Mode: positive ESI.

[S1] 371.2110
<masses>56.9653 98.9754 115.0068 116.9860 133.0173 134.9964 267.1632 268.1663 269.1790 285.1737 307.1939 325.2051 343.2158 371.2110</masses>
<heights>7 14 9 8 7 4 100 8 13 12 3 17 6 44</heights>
Precursor loses CH2O2 to 325.2051. Tentative formulas, best first: C17H31N4O3S+, score 0.30; C16H37O5P2+, score 0.13. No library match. Retention time: 11.1 min.

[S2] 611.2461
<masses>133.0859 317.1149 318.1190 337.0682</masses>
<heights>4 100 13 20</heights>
Tentative formulas, best first: C28H39N2O13+, score 0.09. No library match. Retention time: 11.1 min.

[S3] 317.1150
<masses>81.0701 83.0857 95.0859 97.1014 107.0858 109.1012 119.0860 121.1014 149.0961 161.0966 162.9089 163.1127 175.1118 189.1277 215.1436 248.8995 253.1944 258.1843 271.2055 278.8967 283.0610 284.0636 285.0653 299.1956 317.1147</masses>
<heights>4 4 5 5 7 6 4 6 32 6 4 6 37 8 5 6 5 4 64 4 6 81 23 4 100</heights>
The ion is C19H18NaO3+. Another ion of the same compound would help confirm this. Retention time: 11.1 min.

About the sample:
Acquired on: Q-Exactive plus
Material: NIH standard mixture
Run type: standard
Dose: concentration level 1
Method: MS1 resolution 17K, TOP4
Project: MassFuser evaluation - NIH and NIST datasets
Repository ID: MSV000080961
